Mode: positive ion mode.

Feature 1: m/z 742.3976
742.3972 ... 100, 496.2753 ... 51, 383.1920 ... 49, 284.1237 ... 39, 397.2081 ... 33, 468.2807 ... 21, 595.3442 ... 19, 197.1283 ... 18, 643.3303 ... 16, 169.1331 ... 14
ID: Tentatively CCC(C)C(NC(=O)C(CCC(=O)O)NC(=O)CNC(=O)C1CCCN1C(=O)C(N)C(C)C)C(=O)NC(C(=O)NC(CCC(=O)O)C(=O)O)C(C)C or a related isomer (C33H55N7O12, [M+H]+). Observed at 3.3 min.
Chance of each structure for C33H55N7O12 [M+H]+: CCC(C)C(NC(=O)C(CCC(=O)O)NC(=O)CNC(=O)C1CCCN1C(=O)C(N)C(C)C)C(=O)NC(C(=O)NC(CCC(=O)O)C(=O)O)C(C)C: 0.62; CC(C)CC(NC(=O)C(CCC(=O)O)NC(=O)CNC(=O)C1CCCN1C(=O)C(N)C(C)C)C(=O)NC(C(=O)NC(CCC(=O)O)C(=O)O)C(C)C (in silico): 0.03; none of these: 0.35
Peak formulas, by exact mass: 169.1331: C9H17N2O+; 197.1283: C10H17N2O2+; 643.3303: C28H47N6O11+; 742.3972: precursor

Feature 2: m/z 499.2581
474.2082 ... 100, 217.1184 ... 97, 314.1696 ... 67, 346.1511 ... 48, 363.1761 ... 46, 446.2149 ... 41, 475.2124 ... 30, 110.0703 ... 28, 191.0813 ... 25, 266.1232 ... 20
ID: Not annotated. Observed at 3.3 min.

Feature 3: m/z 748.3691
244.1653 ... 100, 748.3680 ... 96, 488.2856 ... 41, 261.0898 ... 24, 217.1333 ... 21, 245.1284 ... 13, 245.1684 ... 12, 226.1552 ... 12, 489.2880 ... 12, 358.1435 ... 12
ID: Likely CSCCC(NC(=O)C(N)CCC(=O)O)C(=O)N1CCCC1C(=O)NC(Cc1ccccc1)C(=O)N1CCCC1C(=O)NC(CCCCN)C(=O)O or a close isomer (C35H53N7O9S, [M+H]+). Observed at 3.4 min.
Chance of each structure for C35H53N7O9S [M+H]+: CSCCC(NC(=O)C(N)CCC(=O)O)C(=O)N1CCCC1C(=O)NC(Cc1ccccc1)C(=O)N1CCCC1C(=O)NC(CCCCN)C(=O)O: 0.77; none of these: 0.23
Peak formulas, by exact mass: 217.1333: C13H17N2O+; 244.1653: C11H22N3O3+; 245.1284: C14H17N2O2+; 748.3680: precursor

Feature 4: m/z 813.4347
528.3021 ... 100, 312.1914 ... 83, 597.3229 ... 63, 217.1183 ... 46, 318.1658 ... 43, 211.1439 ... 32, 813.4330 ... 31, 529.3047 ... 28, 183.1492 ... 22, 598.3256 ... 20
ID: Ion C36H61N8O13+, likely [M+H]+ of C36H60N8O13; structure open. Observed at 3.4 min.
Peak formulas, by exact mass: 183.1492: C10H19N2O+; 211.1439: C11H19N2O2+; 813.4330: precursor

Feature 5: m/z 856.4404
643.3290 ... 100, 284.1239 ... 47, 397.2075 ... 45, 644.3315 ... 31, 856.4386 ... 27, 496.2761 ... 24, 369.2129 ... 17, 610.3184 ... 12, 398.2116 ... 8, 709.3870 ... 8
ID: Ion C37H62N9O14+, likely [M+H]+ of C37H61N9O14; structure open. Class: Carboxylic acids and derivatives. Observed at 3.5 min.
Chance of each structure for C37H61N9O14 [M+H]+: CCC(C)C(NC(=O)C(CCC(=O)O)NC(=O)CNC(=O)C1CCCN1C(=O)C(NC(=O)C(N)CC(N)=O)C(C)C)C(=O)NC(C(=O)NC(CCC(=O)O)C(=O)O)C(C)C (in silico): 0.07; CC(C)CC(NC(=O)C(CCC(=O)O)NC(=O)CNC(=O)C1CCCN1C(=O)C(NC(=O)C(N)CC(N)=O)C(C)C)C(=O)NC(C(=O)NC(CCC(=O)O)C(=O)O)C(C)C (in silico): 0.04; none of these: 0.89

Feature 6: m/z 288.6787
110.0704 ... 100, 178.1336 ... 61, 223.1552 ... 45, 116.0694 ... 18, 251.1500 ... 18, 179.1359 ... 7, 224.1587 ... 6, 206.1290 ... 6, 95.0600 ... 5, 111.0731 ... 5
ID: Not annotated. Observed at 3.5 min.

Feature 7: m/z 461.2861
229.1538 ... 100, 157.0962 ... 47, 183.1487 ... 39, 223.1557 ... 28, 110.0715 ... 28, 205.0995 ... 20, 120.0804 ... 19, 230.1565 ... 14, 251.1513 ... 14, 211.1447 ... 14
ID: By mass alone: 120.0804 C8H10N+. Often a marker: 120.0804 (phenylalanine immonium); isomers are possible. Candidate ion formulas, none certain: C22H41N2O8+ 0.17. Observed at 3.5 min.

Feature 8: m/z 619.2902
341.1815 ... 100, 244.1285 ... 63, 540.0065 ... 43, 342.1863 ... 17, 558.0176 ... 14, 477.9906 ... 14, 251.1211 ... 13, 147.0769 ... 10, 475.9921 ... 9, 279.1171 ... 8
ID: Ion C29H43N6O7S+, likely [M+H]+ of C29H42N6O7S; structure open. Class: Polypeptides. Observed at 3.6 min.
Chance of each structure for C29H42N6O7S [M+H]+: CSCCC(N)C(=O)NC(Cc1ccccc1)C(=O)N1CCCC1C(=O)N1CCCC1C(=O)NC(CCC(N)=O)C(=O)O (in silico): 0.19; none of these: 0.81
Peak formulas, by exact mass: 147.0769: C5H11N2O3+; 244.1285: C10H18N3O4+

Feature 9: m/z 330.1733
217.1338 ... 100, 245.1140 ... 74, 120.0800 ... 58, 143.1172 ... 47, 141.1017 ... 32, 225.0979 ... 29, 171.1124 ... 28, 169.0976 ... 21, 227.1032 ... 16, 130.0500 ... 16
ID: By mass alone: 120.0800 C8H10N+. Often a marker: 120.0800 (phenylalanine immonium); isomers are possible. Observed at 3.6 min.

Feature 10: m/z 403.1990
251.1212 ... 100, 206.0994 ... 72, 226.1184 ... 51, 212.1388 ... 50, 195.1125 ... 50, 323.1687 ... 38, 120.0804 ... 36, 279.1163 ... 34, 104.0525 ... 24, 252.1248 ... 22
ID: By mass alone: 120.0804 C8H10N+. Often a marker: 120.0804 (phenylalanine immonium); isomers are possible. Observed at 3.7 min.

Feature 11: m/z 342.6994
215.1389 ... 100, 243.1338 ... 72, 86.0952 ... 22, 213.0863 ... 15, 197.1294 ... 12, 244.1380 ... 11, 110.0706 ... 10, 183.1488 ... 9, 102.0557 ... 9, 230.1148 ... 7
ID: By mass alone: 102.0557 C4H8NO2+, 86.0952 C5H12N+. Often a marker: 86.0952 (leucine or isoleucine immonium); isomers are possible. Observed at 3.7 min.

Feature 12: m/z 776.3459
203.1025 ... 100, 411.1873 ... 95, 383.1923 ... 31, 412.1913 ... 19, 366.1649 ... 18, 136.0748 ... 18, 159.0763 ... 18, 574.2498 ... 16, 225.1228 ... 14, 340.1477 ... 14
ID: Ion C35H50N7O13+, likely [M+H]+ of C35H49N7O13; structure open. Class: Polypeptides. Observed at 3.7 min.
Peak formulas, by exact mass: 136.0748: C8H10NO+; 159.0763: C6H11N2O3+; 225.1228: C11H17N2O3+

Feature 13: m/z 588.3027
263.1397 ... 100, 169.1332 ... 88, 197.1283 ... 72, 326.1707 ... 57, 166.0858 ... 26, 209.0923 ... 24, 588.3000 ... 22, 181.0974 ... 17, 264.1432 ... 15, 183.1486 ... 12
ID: Likely CC(C)C(NC(=O)C1CCCN1)C(=O)NC(CCC(=O)O)C(=O)N1CCCC1C(=O)NC(Cc1ccccc1)C(=O)O or a close isomer (C29H41N5O8, [M+H]+). Class: Polypeptides. Observed at 3.7 min.
Chance of each structure for C29H41N5O8 [M+H]+: CC(C)C(NC(=O)C1CCCN1)C(=O)NC(CCC(=O)O)C(=O)N1CCCC1C(=O)NC(Cc1ccccc1)C(=O)O: 0.79; none of these: 0.21
Peak formulas, by exact mass: 166.0858: C9H12NO2+; 169.1332: C9H17N2O+; 181.0974: C9H13N2O2+; 183.1486: C10H19N2O+; 197.1283: C10H17N2O2+; 209.0923: C10H13N2O3+; 588.3000: precursor

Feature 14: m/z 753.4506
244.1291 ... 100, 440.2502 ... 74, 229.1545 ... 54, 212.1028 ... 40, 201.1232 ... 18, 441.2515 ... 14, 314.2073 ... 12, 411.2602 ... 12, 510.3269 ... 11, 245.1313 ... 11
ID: Ion C35H61N8O10+, likely [M+H]+ of C35H60N8O10; structure open. Observed at 3.8 min.
Peak formulas, by exact mass: 201.1232: C9H17N2O3+; 212.1028: C9H14N3O3+; 229.1545: C11H21N2O3+

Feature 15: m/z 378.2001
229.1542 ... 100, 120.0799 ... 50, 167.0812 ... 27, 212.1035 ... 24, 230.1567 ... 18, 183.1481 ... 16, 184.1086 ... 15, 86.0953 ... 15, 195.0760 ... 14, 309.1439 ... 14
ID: Reads as magnesium adduct ion (MgC18H30N2O5+). Observed at 3.9 min.

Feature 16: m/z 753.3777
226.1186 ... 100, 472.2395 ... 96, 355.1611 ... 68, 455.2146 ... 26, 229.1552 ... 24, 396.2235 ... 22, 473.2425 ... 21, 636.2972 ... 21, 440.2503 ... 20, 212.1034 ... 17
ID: Ion C33H53N8O12+, likely [M+H]+ of C33H52N8O12; structure open. Observed at 3.9 min.
Peak formulas, by exact mass: 226.1186: C10H16N3O3+; 229.1552: C11H21N2O3+

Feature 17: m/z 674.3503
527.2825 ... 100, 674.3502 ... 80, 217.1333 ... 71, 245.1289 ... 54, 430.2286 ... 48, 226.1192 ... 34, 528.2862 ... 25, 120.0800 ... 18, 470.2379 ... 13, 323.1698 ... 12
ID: Likely CC(C)C(NC(=O)C(CO)NC(=O)C(CCC(N)=O)NC(=O)C1CCCN1C(=O)C1CCCN1C(=O)C(N)Cc1ccccc1)C(=O)O or a close isomer (C32H47N7O9, [M+H]+). Class: Polypeptides. Observed at 3.9 min.
Chance of each structure for C32H47N7O9 [M+H]+: CC(C)C(NC(=O)C(CO)NC(=O)C(CCC(N)=O)NC(=O)C1CCCN1C(=O)C1CCCN1C(=O)C(N)Cc1ccccc1)C(=O)O: 0.74; none of these: 0.26
Peak formulas, by exact mass: 120.0800: C8H10N+; 217.1333: C13H17N2O+; 245.1289: C14H17N2O2+; 674.3502: precursor

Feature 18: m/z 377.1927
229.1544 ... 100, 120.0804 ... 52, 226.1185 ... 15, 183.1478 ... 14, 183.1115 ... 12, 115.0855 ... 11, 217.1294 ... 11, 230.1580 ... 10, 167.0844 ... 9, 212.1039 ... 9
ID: By mass alone: 120.0804 C8H10N+, 115.0855 C5H11N2O+. Often a marker: 120.0804 (phenylalanine immonium); isomers are possible. Observed at 3.9 min.

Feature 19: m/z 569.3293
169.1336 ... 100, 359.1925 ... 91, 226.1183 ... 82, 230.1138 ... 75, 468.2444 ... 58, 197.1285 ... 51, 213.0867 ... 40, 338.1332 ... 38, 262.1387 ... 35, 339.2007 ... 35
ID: Not annotated. Observed at 3.9 min.

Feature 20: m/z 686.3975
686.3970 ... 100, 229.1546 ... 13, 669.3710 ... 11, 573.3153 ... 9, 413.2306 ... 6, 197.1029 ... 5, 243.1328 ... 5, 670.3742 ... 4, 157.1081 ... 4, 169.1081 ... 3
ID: Tentatively CCC(C)C(NC(=O)C1CCCN1C(=O)C(Cc1ccccc1)NC(=O)C1CCCN1C(=O)CNC(=O)C(N)CCCNC(=N)N)C(=O)O or a related isomer (C33H51N9O7, [M+H]+). Observed at 3.9 min.
Chance of each structure for C33H51N9O7 [M+H]+: CCC(C)C(NC(=O)C1CCCN1C(=O)C(Cc1ccccc1)NC(=O)C1CCCN1C(=O)CNC(=O)C(N)CCCNC(=N)N)C(=O)O: 0.64; CC(C)CC(NC(=O)C1CCCN1C(=O)C(Cc1ccccc1)NC(=O)C1CCCN1C(=O)CNC(=O)C(N)CCCNC(=N)N)C(=O)O (in silico): 0.03; none of these: 0.33
Peak formulas, by exact mass: 157.1081: C6H13N4O+; 169.1081: C7H13N4O+; 197.1029: C8H13N4O2+; 229.1546: C11H21N2O3+; 669.3710: C33H49N8O7+; 686.3970: precursor

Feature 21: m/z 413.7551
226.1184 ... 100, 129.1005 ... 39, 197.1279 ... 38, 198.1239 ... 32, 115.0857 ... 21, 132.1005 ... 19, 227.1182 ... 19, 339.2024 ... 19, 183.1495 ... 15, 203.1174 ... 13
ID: By mass alone: 115.0857 C5H11N2O+. Observed at 4.0 min.

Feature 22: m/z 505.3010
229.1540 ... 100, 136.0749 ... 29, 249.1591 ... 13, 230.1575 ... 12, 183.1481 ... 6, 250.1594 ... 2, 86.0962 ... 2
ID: Tentatively CCC(C)C(NC(=O)C1CCCN1C(=O)C(NC(=O)C(N)Cc1ccc(O)cc1)C(C)CC)C(=O)O or a related isomer (C26H40N4O6, [M+H]+). Class: Polypeptides. Observed at 4.0 min.
Chance of each structure for C26H40N4O6 [M+H]+: CCC(C)C(NC(=O)C1CCCN1C(=O)C(NC(=O)C(N)Cc1ccc(O)cc1)C(C)CC)C(=O)O: 0.38; CCC(C)C(NC(=O)C1CCCN1C(=O)C(CC(C)C)NC(=O)C(N)Cc1ccc(O)cc1)C(=O)O (in silico): 0.03; CCC(C)C(NC(=O)C(N)Cc1ccc(O)cc1)C(=O)N1CCCC1C(=O)NC(CC(C)C)C(=O)O (in silico): 0.03; none of these: 0.56
Peak formulas, by exact mass: 136.0749: C8H10NO+; 183.1481: C10H19N2O+; 229.1540: C11H21N2O3+; 249.1591: C14H21N2O2+

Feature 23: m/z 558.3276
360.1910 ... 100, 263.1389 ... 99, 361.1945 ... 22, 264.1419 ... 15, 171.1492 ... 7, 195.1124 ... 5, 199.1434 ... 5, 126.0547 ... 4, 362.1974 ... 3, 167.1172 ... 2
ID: Likely CC(C)C(N)C(=O)NC(C(=O)N1CCCC1C(=O)N1CCCC1C(=O)NC(Cc1ccccc1)C(=O)O)C(C)C or a close isomer (C29H43N5O6, [M+H]+). Observed at 4.1 min.
Chance of each structure for C29H43N5O6 [M+H]+: CC(C)C(N)C(=O)NC(C(=O)N1CCCC1C(=O)N1CCCC1C(=O)NC(Cc1ccccc1)C(=O)O)C(C)C: 0.79; none of these: 0.21
Peak formulas, by exact mass: 171.1492: C9H19N2O+; 195.1124: C10H15N2O2+; 199.1434: C10H19N2O2+; 263.1389: C14H19N2O3+; 360.1910: C19H26N3O4+

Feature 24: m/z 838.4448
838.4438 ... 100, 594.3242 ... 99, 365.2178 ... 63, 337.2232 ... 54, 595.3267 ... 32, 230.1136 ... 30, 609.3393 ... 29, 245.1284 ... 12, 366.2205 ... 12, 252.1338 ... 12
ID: Tentatively CCC(C)C(NC(=O)C1CCCN1C(=O)CNC(=O)C1CCCN1C(=O)C(Cc1ccccc1)NC(=O)C1CCCN1)C(=O)N1CCCC1C(=O)NC(CC(N)=O)C(=O)O or a related isomer (C41H59N9O10, [M+H]+). Class: Peptidomimetics. Observed at 4.1 min.
Chance of each structure for C41H59N9O10 [M+H]+: CCC(C)C(NC(=O)C1CCCN1C(=O)CNC(=O)C1CCCN1C(=O)C(Cc1ccccc1)NC(=O)C1CCCN1)C(=O)N1CCCC1C(=O)NC(CC(N)=O)C(=O)O: 0.52; CC(C)CC(NC(=O)C1CCCN1C(=O)CNC(=O)C1CCCN1C(=O)C(Cc1ccccc1)NC(=O)C1CCCN1)C(=O)N1CCCC1C(=O)NC(CC(N)=O)C(=O)O (in silico): 0.05; none of these: 0.43
Peak formulas, by exact mass: 252.1338: C12H18N3O3+; 838.4438: precursor

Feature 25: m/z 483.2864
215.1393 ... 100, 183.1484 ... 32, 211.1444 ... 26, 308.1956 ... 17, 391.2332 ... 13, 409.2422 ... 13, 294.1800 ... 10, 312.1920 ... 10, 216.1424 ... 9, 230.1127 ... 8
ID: Unknown. Observed at 4.1 min.

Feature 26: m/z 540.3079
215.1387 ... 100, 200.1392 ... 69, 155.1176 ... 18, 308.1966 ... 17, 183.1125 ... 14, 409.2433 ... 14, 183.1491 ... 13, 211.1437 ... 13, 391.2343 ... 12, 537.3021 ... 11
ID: Candidate ion formulas, none certain: C30H42N3O6+ 0.16; C27H46N3O6S+ 0.16. Observed at 4.1 min.

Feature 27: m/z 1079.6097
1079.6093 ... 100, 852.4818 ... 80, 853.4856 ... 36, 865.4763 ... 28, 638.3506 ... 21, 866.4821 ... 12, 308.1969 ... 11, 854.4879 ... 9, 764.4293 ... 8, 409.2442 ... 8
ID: Tentatively CCC(C)C(NC(=O)C(N)CC(N)=O)C(=O)N1CCCC1C(=O)N1CCCC1C(=O)NC(CC(C)C)C(=O)NC(C(=O)NC(CCC(N)=O)C(=O)NC(C(=O)N1CCCC1C(=O)NC(C(=O)O)C(C)C)C(C)O)C(C)O or a related isomer (C49H82N12O15, [M+H]+). Class: Polypeptides. Observed at 4.1 min.
Chance of each structure for C49H82N12O15 [M+H]+: CCC(C)C(NC(=O)C(N)CC(N)=O)C(=O)N1CCCC1C(=O)N1CCCC1C(=O)NC(CC(C)C)C(=O)NC(C(=O)NC(CCC(N)=O)C(=O)NC(C(=O)N1CCCC1C(=O)NC(C(=O)O)C(C)C)C(C)O)C(C)O: 0.34; CC(C)CC(NC(=O)C1CCCN1C(=O)C1CCCN1C(=O)C(CC(C)C)NC(=O)C(N)CC(N)=O)C(=O)NC(C(=O)NC(CCC(N)=O)C(=O)NC(C(=O)N1CCCC1C(=O)NC(C(=O)O)C(C)C)C(C)O)C(C)O (in silico): 0.03; none of these: 0.63

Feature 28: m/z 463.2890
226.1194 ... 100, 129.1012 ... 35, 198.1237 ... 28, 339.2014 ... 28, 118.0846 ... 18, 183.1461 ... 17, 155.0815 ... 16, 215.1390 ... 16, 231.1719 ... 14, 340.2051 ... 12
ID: Ion formula probably C24H39N4O5+. The call may need more than this one scan. Observed at 4.2 min.
Peak formulas, by exact mass: 129.1012: C6H13N2O+; 155.0815: C7H11N2O2+; 198.1237: C9H16N3O2+; 215.1390: C10H19N2O3+; 339.2014: C16H27N4O4+

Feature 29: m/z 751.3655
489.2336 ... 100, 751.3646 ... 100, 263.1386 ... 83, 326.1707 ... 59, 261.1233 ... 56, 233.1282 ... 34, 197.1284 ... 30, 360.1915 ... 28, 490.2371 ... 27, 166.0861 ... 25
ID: Likely CC(C)C(NC(=O)C1CCCN1C(=O)C(N)Cc1ccc(O)cc1)C(=O)NC(CCC(=O)O)C(=O)N1CCCC1C(=O)NC(Cc1ccccc1)C(=O)O or a close isomer (C38H50N6O10, [M+H]+). Observed at 4.2 min.
Chance of each structure for C38H50N6O10 [M+H]+: CC(C)C(NC(=O)C1CCCN1C(=O)C(N)Cc1ccc(O)cc1)C(=O)NC(CCC(=O)O)C(=O)N1CCCC1C(=O)NC(Cc1ccccc1)C(=O)O: 0.78; none of these: 0.22
Peak formulas, by exact mass: 166.0861: C9H12NO2+; 197.1284: C10H17N2O2+; 233.1282: C13H17N2O2+; 261.1233: C14H17N2O3+; 263.1386: C14H19N2O3+; 751.3646: precursor

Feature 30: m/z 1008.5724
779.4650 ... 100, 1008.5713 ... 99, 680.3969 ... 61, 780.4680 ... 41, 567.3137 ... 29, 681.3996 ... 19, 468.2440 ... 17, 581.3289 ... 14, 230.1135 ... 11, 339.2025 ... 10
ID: Tentatively CCC(C)C(NC(=O)C(CCC(=O)O)NC(=O)C(CC(C)C)NC(=O)C(CCC(N)=O)NC(=O)C1CCCN1C(=O)C(N)C(C)C)C(=O)NC(C(=O)N1CCCC1C(=O)NC(CC(N)=O)C(=O)O)C(C)C or a related isomer (C46H77N11O14, [M+H]+). Observed at 4.2 min.
Chance of each structure for C46H77N11O14 [M+H]+: CCC(C)C(NC(=O)C(CCC(=O)O)NC(=O)C(CC(C)C)NC(=O)C(CCC(N)=O)NC(=O)C1CCCN1C(=O)C(N)C(C)C)C(=O)NC(C(=O)N1CCCC1C(=O)NC(CC(N)=O)C(=O)O)C(C)C: 0.64; none of these: 0.36

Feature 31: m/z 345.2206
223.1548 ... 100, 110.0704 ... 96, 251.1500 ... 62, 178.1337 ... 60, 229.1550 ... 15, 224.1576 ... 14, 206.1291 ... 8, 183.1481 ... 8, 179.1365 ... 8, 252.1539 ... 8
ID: Reads as magnesium adduct ion (MgC13H34N2O5Na+). Observed at 4.3 min.

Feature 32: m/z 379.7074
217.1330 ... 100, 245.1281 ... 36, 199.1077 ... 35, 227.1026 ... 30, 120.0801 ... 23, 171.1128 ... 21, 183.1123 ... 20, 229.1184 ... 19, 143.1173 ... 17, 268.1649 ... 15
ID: By mass alone: 120.0801 C8H10N+. Often a marker: 120.0801 (phenylalanine immonium); isomers are possible. Observed at 4.3 min.

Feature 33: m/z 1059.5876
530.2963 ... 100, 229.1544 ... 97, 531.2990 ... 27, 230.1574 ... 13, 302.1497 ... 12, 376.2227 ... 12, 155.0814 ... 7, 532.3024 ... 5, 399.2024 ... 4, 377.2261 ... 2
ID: Ion formula C54H79N10O12+; adduct and structure open. Observed at 4.4 min.

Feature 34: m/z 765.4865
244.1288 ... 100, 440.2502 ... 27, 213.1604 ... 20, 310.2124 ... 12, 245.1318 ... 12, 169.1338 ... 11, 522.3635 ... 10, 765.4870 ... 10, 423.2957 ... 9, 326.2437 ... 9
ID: Ion C37H65N8O9+, likely [M+H]+ of C37H64N8O9; structure open. Observed at 4.4 min.
Peak formulas, by exact mass: 169.1338: C9H17N2O+; 213.1604: C11H21N2O2+; 765.4870: precursor

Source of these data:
Species: Staphylococcus aureus
Instrument: impact
Medium: CA-MHB
Time: 3.5 h
Method: positive polarity, MS2
Strain: LAC
Project: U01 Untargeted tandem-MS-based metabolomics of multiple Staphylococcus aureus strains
